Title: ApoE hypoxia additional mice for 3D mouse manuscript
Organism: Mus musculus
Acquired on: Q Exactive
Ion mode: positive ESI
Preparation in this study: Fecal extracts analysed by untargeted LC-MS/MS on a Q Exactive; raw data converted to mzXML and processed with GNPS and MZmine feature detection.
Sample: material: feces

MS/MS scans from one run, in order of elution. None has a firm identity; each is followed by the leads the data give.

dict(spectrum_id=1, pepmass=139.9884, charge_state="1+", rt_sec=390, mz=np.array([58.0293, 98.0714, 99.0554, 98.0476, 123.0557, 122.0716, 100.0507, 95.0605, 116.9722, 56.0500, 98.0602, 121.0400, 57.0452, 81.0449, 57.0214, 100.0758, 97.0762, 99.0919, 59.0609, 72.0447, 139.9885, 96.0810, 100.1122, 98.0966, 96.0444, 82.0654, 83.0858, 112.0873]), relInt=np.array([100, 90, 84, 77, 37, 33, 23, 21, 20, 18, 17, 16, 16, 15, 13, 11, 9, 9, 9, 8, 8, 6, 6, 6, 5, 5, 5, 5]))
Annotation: Not annotated.

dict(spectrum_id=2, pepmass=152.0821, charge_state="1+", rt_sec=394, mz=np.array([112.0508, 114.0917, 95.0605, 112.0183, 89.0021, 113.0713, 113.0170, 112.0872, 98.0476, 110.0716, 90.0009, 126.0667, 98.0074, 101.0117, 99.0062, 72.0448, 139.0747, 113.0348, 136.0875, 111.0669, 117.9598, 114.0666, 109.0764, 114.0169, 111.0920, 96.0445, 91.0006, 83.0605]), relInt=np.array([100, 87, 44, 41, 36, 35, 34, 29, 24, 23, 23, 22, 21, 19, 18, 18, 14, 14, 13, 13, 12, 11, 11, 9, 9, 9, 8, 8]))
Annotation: Best ion formula, uncertain: C7H10N3O+. Estimated probability 0.72.
Annotated peaks: 72.0448 = C3H6NO+ loss of C4H4N2; 83.0605 = C4H7N2+ loss of C3H3NO; 95.0605 = C5H7N2+ loss of C2H3NO; 96.0445 = C5H6NO+ loss of C2H4N2; 109.0764 = C6H9N2+ loss of HNCO; 110.0716 = C5H8N3+ loss of C2H2O; 112.0508 = C4H6N3O+ loss of C3H4; 113.0713 = C5H9N2O+ loss of C2HN; 114.0666 = C4H8N3O+ loss of C3H2; 126.0667 = C5H8N3O+ loss of C2H2; 139.0747 = C6H9N3O+•

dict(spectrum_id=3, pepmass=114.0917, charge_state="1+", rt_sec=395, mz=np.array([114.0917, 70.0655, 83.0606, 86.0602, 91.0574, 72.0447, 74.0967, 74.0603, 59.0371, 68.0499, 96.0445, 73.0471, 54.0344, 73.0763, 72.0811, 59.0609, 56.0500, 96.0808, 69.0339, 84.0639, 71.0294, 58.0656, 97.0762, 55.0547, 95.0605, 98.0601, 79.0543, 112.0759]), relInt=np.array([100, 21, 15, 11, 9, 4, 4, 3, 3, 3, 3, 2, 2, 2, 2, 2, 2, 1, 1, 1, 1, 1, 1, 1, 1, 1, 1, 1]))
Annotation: Ion C6H12NO+, likely [M+H]+ of C6H11NO; structure open. Estimated probability 0.74.
Annotated peaks: 54.0344 = C3H4N+ loss of C3H8O; 55.0547 = C4H7+ loss of C2H5NO; 56.0500 = C3H6N+ loss of C3H6O; 58.0656 = C3H8N+ loss of C3H4O; 68.0499 = C4H6N+ loss of C2H6O; 69.0339 = C4H5O+ loss of C2H7N; 70.0655 = C4H8N+ loss of C2H4O; 72.0447 = C3H6NO+ loss of C3H6; 72.0811 = C4H10N+ loss of C2H2O; 74.0603 = C3H8NO+ loss of C3H4; 79.0543 = C6H7+ loss of H2O + NH3; 86.0602 = C4H8NO+ loss of C2H4; 96.0808 = C6H10N+ loss of H2O; 98.0601 = C5H8NO+ loss of CH4; 114.0917 = C6H12NO+ (precursor)
Chance of each structure for C6H11NO [M+H]+: Caprolactam, OC1=NCCCCC1 (0.47); 3-iminohexan-2-one, CCCC(=N)C(C)=O (0.06); not listed (0.47)

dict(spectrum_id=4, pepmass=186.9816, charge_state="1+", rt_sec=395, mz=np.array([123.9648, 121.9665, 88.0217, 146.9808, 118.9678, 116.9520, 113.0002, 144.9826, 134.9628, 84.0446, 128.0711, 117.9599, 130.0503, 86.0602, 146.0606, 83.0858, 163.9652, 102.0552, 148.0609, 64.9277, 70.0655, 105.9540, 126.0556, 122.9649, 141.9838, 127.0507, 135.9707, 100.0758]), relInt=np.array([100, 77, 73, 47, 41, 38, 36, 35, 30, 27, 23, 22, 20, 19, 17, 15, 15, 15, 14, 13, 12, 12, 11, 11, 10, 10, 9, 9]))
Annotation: Reads as inorganic or metal-containing ion. This scan alone may not settle the call. Estimated probability 0.78.

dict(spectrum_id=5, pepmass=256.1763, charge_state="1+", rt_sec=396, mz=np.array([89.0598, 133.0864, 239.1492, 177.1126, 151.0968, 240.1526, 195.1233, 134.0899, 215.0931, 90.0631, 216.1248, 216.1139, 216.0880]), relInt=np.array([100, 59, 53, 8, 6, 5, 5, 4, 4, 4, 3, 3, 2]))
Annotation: Likely pentaethylene glycol, OCCOCCOCCOCCOCCO (C10H22O6, [M+NH4]+). Likely class: Organooxygen compounds. Estimated probability 0.90.
Annotated peaks: 89.0598 = C4H9O2+; 133.0864 = C6H13O3+; 151.0968 = C6H15O4+; 177.1126 = C8H17O4+ loss of C2H9NO2; 195.1233 = C8H19O5+ loss of C2H7NO; 239.1492 = C10H23O6+ loss of NH3
Chance of each structure for C10H22O6 [M+NH4]+: pentaethylene glycol, OCCOCCOCCOCCOCCO (0.90); not listed (0.10)

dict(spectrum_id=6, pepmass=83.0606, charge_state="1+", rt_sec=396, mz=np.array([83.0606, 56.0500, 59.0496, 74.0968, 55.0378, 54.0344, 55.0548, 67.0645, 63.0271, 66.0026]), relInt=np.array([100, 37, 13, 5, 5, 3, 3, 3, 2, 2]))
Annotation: Ion C4H7N2+, likely [M+H]+ of C4H6N2; structure open. This scan alone may not settle the call. Estimated probability 0.91.
Annotated peaks: 54.0344 = C3H4N+ loss of CH3N; 56.0500 = C3H6N+ loss of HCN; 83.0606 = C4H7N2+ (precursor)
Chance of each structure for C4H6N2 [M+H]+: 1-Methylimidazole, Cn1ccnc1 (0.33); 4-methylimidazole, Cc1cnc[nH]1 (0.06); not listed (0.61)

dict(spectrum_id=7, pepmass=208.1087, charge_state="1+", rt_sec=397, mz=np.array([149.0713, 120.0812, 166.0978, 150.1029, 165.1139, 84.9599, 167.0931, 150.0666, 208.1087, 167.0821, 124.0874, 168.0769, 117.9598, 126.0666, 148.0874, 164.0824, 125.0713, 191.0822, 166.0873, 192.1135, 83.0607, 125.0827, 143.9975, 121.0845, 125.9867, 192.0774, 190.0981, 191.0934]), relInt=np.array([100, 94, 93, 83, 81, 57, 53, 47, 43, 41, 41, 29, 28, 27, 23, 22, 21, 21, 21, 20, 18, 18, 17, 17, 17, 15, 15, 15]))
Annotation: Best ion formula, uncertain: C10H14N3O2+. The call may need more than this one scan. Estimated probability 0.75.
Annotated peaks: 83.0607 = C4H7N2+; 120.0812 = C8H10N+ loss of C2H4N2O2; 124.0874 = C6H10N3+ loss of C4H4O2; 125.0713 = C6H9N2O+ loss of C4H5NO; 126.0666 = C5H8N3O+ loss of C5H6O; 148.0874 = C8H10N3+ loss of C2H4O2; 149.0713 = C8H9N2O+ loss of C2H5NO; 150.0666 = C7H8N3O+ loss of C3H6O; 150.1029 = C8H12N3+ loss of C2H2O2; 164.0824 = C8H10N3O+ loss of C2H4O; 166.0873 = C9H12NO2+ loss of CH2N2; 166.0978 = C8H12N3O+ loss of C2H2O; 167.0821 = C8H11N2O2+ loss of C2H3N; 168.0769 = C7H10N3O2+ loss of C3H4; 190.0981 = C10H12N3O+ loss of H2O; 191.0822 = C10H11N2O2+ loss of NH3; 192.0774 = C9H10N3O2+ loss of CH4; 208.1087 = C10H14N3O2+ (precursor)

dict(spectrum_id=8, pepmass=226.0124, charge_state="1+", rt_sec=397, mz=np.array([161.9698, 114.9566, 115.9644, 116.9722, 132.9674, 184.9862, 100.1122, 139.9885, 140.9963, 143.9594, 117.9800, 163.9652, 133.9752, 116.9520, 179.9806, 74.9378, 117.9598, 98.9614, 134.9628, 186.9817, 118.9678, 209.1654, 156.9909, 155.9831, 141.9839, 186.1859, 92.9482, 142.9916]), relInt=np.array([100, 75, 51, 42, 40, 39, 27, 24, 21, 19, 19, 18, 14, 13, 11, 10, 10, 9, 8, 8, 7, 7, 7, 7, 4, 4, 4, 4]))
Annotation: Reads as inorganic or metal-containing ion. Estimated probability 0.80.
